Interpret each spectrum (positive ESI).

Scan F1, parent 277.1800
179.1069 (12, C11H15O2+ (loss of C6H10O)), 219.1392 (2), 235.1697 (100, C15H23O2+ (loss of C2H2O)), 277.1803 (83, C17H25O3+ (precursor))
Call: C17H25O3+; most likely C17H24O3 as [M+H]+. No structure assigned. Elutes at 10.4 min.
Possible structures for C17H24O3 [M+H]+ (probability): (3,6-ditert-butyl-2-formylphenyl) acetate, CC(=O)Oc1c(C(C)(C)C)ccc(C(C)(C)C)c1C=O 9%; (2,6-ditert-butyl-4-formylphenyl) acetate, CC(=O)Oc1c(C(C)(C)C)cc(C=O)cc1C(C)(C)C 4%; CC(=O)OC=C1C=C(C(C)(C)C)C(=O)C(C(C)(C)C)=C1 3%; none of these 84%

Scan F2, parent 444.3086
83.0858 (20, C6H11+), 89.0599 (3), 98.9843 (7, H4O4P+), 101.0963 (30, C6H13O+), 125.0000 (5, C2H6O4P+), 142.1227 (2), 143.0107 (13, C2H8O5P+), 199.0733 (100, C6H16O5P+), 243.0993 (3), 299.1624 (73, C12H28O6P+), 373.2753 (3), 399.2516 (41, C18H40O7P+ (loss of C2H7N))
Call: C20H47NO7P+; most likely C20H43O7P as [M+NH4]+. No structure assigned. Elutes at 10.5 min.
Possible structures for C20H43O7P [M+NH4]+ (probability): CCCCCCOCCOP(=O)(OCCOCCCC)OCCOCCCC (in silico) 10%; none of these 90%

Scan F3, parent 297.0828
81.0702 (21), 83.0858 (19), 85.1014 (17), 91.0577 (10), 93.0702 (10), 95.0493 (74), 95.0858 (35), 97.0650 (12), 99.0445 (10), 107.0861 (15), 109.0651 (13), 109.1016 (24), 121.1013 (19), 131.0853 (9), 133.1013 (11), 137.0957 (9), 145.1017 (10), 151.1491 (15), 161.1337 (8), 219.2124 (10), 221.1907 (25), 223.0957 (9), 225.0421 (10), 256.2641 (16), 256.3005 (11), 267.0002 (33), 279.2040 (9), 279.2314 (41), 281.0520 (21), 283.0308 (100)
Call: Low-mass fragments fit 133.1013 C10H13+, 131.0853 C10H11+, 99.0445 C5H7O2+, 97.0650 C6H9O+, 95.0858 C7H11+, 95.0493 C6H7O+, 93.0702 C7H9+, 85.1014 C6H13+, 83.0858 C6H11+, 81.0702 C6H9+. Elutes at 10.5 min.

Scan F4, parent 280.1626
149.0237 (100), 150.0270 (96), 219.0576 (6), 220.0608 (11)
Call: The ion is C16H23O4+. What was isolated is the M+1 isotope of that ion. Elutes at 10.6 min.

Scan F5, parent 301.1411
95.0496 (5, C6H7O+), 95.0855 (4, C7H11+), 107.0856 (5, C8H11+), 133.1017 (5, C10H13+), 240.2335 (6), 273.2223 (6), 283.1337 (5), 301.1411 (100, C16H22NaO4+ (precursor))
Call: Ion formula probably C16H22NaO4+. Elutes at 10.6 min.
Possible structures for C16H22O4 [M+Na]+ (probability): CC1(C)C(O)CCC2(C)C1CC(=O)CC21C=CC(=O)O1 14%; CC1(C)CCC(O)C2(C)C1CC(=O)CC21C=CC(=O)O1 3%; none of these 83%

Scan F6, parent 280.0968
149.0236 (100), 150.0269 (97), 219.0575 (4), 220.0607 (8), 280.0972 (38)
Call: The ion is C18H16OP+. What was isolated is the M+1 isotope of that ion. Elutes at 10.6 min.

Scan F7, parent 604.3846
87.0443 (35, C4H7O2+), 121.0649 (16, C8H9O+), 163.0756 (13, C10H11O2+), 177.1277 (100, C12H17O+ (piece *Cc1cc(C)c(O)c(C(C)(C)C)c1)), 207.1019 (57, C12H15O3+), 219.1384 (7, C14H19O2+ (piece *C(=O)CCc1cc(C)c(O)c(C(C)(C)C)c1)), 263.1647 (60, C16H23O3+ (piece *CCOC(=O)CCc1cc(C)c(O)c(C(C)(C)C)c1))
Call: Likely Cc1cc(CCC(=O)OCCOCCOCCOC(=O)CCc2cc(C)c(O)c(C(C)(C)C)c2)cc(C(C)(C)C)c1O (C34H50O8, [M+NH4]+). Likely class: Benzene and substituted derivatives. Elutes at 10.7 min.
Possible structures for C34H50O8 [M+NH4]+ (probability): Cc1cc(CCC(=O)OCCOCCOCCOC(=O)CCc2cc(C)c(O)c(C(C)(C)C)c2)cc(C(C)(C)C)c1O 85%; none of these 15%

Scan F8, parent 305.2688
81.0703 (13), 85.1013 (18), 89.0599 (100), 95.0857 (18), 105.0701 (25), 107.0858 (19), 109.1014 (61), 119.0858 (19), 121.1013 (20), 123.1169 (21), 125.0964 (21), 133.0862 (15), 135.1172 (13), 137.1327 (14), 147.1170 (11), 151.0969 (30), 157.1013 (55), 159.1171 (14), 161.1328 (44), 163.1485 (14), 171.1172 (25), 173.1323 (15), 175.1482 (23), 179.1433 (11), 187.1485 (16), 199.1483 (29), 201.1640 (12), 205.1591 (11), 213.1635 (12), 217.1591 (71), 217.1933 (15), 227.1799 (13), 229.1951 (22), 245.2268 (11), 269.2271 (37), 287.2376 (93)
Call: Tentatively 2-[2-(2-undecoxyethoxy)ethoxy]ethanol, CCCCCCCCCCCOCCOCCOCCO or a related isomer (C17H36O4, [M+H]+). Elutes at 10.7 min.

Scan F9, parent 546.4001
81.0703 (2), 85.1014 (28, C6H13+), 87.0442 (9, C4H7O2+), 89.0598 (100), 93.0699 (6, C7H9+), 109.1016 (3), 119.0493 (3), 121.0650 (39, C8H9O+), 130.0860 (3), 131.0703 (4), 133.0860 (69), 135.0811 (3), 147.0806 (13, C10H11O+), 147.0904 (2), 149.0963 (5, C10H13O+), 163.1117 (4), 165.0908 (29, C10H13O2+), 177.1124 (26), 191.1069 (4, C12H15O2+), 193.1236 (2), 209.1174 (15, C12H17O3+), 211.1328 (4, C12H19O3+), 213.1279 (2), 221.1383 (4), 242.2001 (3), 247.2056 (30, C17H27O+), 291.2322 (43, C19H31O2+), 315.1790 (4), 335.2582 (7), 359.1559 (3), 359.2047 (4), 365.1981 (3), 403.2332 (22, C20H35O8+), 529.3735 (21, C29H53O8+ (loss of NH3))
Call: Tentatively CCCCCCCCCc1ccc(OCCOCCOCCOCCOCCOCCOCCO)cc1 or a related isomer (C29H52O8, [M+NH4]+). Likely class: Benzene and substituted derivatives. Elutes at 10.7 min.
Possible structures for C29H52O8 [M+NH4]+ (probability): CCCCCCCCCc1ccc(OCCOCCOCCOCCOCCOCCOCCO)cc1 22%; CCCCCCC(C)(C)c1ccc(OCCOCCOCCOCCOCCOCCOCCO)cc1 18%; none of these 60%

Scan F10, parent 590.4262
85.1014 (26, C6H13+), 87.0443 (13, C4H7O2+), 89.0599 (100), 97.1018 (5, C7H13+), 121.0652 (26, C8H9O+), 133.0860 (72), 139.8714 (7), 147.0803 (14, C10H11O+), 165.0913 (17, C10H13O2+), 177.1123 (20), 247.2061 (21, C17H27O+), 291.2043 (8), 291.2316 (39, C19H31O2+), 335.2591 (10), 336.0893 (6), 376.1136 (8), 424.7022 (6), 447.2566 (7), 483.5698 (7), 539.3840 (7), 573.3987 (8, C31H57O9+ (loss of NH3))
Call: Tentatively CCCCCCCCCc1ccc(OCCOCCOCCOCCOCCOCCOCCOCCO)cc1 or a related isomer (C31H56O9, [M+NH4]+). Likely class: Phenol ethers. Elutes at 10.7 min.
Possible structures for C31H56O9 [M+NH4]+ (probability): CCCCCCCCCc1ccc(OCCOCCOCCOCCOCCOCCOCCOCCO)cc1 30%; CCCCCCC(C)(C)c1ccc(OCCOCCOCCOCCOCCOCCOCCOCCO)cc1 20%; none of these 50%

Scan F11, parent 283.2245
79.0544 (4, C6H7+), 81.0701 (16, C6H9+), 83.0857 (11, C6H11+), 85.1014 (8, C6H13+), 89.0601 (5), 93.0701 (7, C7H9+), 95.0856 (21, C7H11+), 97.0649 (4, C6H9O+), 97.1015 (12, C7H13+), 107.0858 (10, C8H11+), 109.1015 (10, C8H13+), 111.0805 (4, C7H11O+), 111.1170 (7, C8H15+), 121.1013 (13, C9H13+), 123.1171 (12, C9H15+), 125.0962 (6, C8H13O+), 126.0616 (3), 135.1173 (10, C10H15+), 139.1118 (5, C9H15O+), 149.1328 (10, C11H17+), 153.1279 (6, C10H17O+), 163.1482 (9, C12H19+), 177.1633 (5, C13H21+), 180.1386 (3), 213.1290 (4), 231.8981 (4), 242.2481 (100), 242.2849 (4), 247.2425 (13), 255.1749 (6), 259.8949 (5), 265.2159 (3), 265.2533 (7), 283.2257 (19, C17H31O3+ (precursor))
Call: Ion formula probably C17H31O3+. Elutes at 10.7 min.

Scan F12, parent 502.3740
85.1013 (28, C6H13+), 87.0442 (8, C4H7O2+), 89.0599 (100), 91.0543 (4, C7H7+), 93.0701 (8, C7H9+), 104.9687 (3), 121.0649 (60, C8H9O+), 123.0804 (4, C8H11O+), 130.0872 (4), 133.0861 (84), 135.0811 (3), 147.0807 (16, C10H11O+), 149.0961 (5, C10H13O+), 165.0912 (41, C10H13O2+), 167.1076 (3), 177.1120 (20), 190.1768 (3), 209.1174 (16, C12H17O3+), 247.2061 (26, C17H27O+), 251.2017 (3), 291.2320 (42), 315.1813 (4, C16H27O6+), 335.2592 (6), 359.2072 (46, C18H31O7+), 377.7814 (3), 388.9852 (3), 485.3470 (30, C27H49O7+ (loss of NH3))
Call: Tentatively CCCCCCCCCc1ccc(OCCOCCOCCOCCOCCOCCO)cc1 or a related isomer (C27H48O7, [M+NH4]+). Elutes at 10.7 min.
Possible structures for C27H48O7 [M+NH4]+ (probability): CCCCCCC(C)(C)c1ccc(OCCOCCOCCOCCOCCOCCO)cc1 21%; CCCCCCCCCc1ccc(OCCOCCOCCOCCOCCOCCO)cc1 14%; none of these 65%

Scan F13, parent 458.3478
81.0702 (3), 85.1014 (24, C6H13+), 87.0443 (6, C4H7O2+), 89.0599 (84), 93.0701 (8, C7H9+), 95.0860 (2), 107.0859 (3), 109.1018 (3), 119.0497 (3), 121.0649 (72, C8H9O+), 133.0861 (68), 135.0804 (3), 136.0526 (2), 147.0805 (10, C10H11O+), 163.1122 (3), 165.0912 (52, C10H13O2+), 177.1124 (10), 209.1178 (19, C12H17O3+), 217.1321 (2), 227.1277 (6, C12H19O4+), 247.2067 (15, C17H27O+), 271.1539 (3), 291.2321 (26), 315.1806 (100, C16H27O6+), 327.1473 (3), 441.3231 (19, C25H45O6+ (loss of NH3))
Call: Tentatively CCCCCCCCCc1ccc(OCCOCCOCCOCCOCCO)cc1 or a related isomer (C25H44O6, [M+NH4]+). Likely class: Benzene and substituted derivatives. Elutes at 10.7 min.
Possible structures for C25H44O6 [M+NH4]+ (probability): CCCCCCC(C)(C)c1ccc(OCCOCCOCCOCCOCCO)cc1 28%; CCCCCCCCCc1ccc(OCCOCCOCCOCCOCCO)cc1 14%; none of these 58%

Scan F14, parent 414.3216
85.1014 (20, C6H13+), 89.0599 (55), 91.0546 (2), 93.0699 (10, C7H9+), 95.0493 (3), 109.1016 (4, C8H13+), 121.0649 (65, C8H9O+), 123.0802 (2), 123.1170 (2), 133.0860 (32), 147.0811 (5, C10H11O+), 165.0914 (43, C10H13O2+), 177.1126 (6), 183.1018 (3), 209.1175 (13, C12H17O3+), 227.1280 (3), 247.2055 (7), 271.1545 (100, C14H23O5+), 291.2318 (5), 338.3382 (3), 383.3948 (4), 385.4081 (3), 397.2953 (7, C23H41O5+ (loss of NH3))
Call: C23H44NO5+; most likely C23H40O5 as [M+NH4]+. No structure assigned. Elutes at 10.7 min.
Possible structures for C23H40O5 [M+NH4]+ (probability): CCCCCCC(C)(C)c1ccc(OCCOCCOCCOCCO)cc1 30%; none of these 70%

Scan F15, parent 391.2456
95.0855 (2), 109.1015 (4, C8H13+), 149.0235 (82, C8H5O3+), 167.0338 (7, C8H7O4+), 391.2451 (100, C21H36NaO5+ (precursor))
Call: Ion formula probably C21H36NaO5+. Elutes at 10.8 min.

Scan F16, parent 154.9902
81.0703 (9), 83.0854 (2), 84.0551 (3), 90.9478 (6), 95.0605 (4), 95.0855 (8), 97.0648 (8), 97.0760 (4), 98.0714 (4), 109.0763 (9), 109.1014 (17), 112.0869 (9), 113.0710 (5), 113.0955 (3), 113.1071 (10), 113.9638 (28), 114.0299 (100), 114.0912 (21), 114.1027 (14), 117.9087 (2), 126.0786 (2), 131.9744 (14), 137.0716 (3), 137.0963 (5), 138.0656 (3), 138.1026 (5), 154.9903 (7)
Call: Unassigned. Elutes at 10.8 min.

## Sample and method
Source given for the study: environmental samples
Mass spectrometer: Q Exactive
Study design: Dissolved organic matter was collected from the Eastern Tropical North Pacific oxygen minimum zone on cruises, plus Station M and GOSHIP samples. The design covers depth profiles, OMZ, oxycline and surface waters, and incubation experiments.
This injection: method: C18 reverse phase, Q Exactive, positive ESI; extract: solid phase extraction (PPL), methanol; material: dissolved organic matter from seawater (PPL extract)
Study: Lab ETNP 2017 and 2018
Tags: DOM, marine metabolomes
Repository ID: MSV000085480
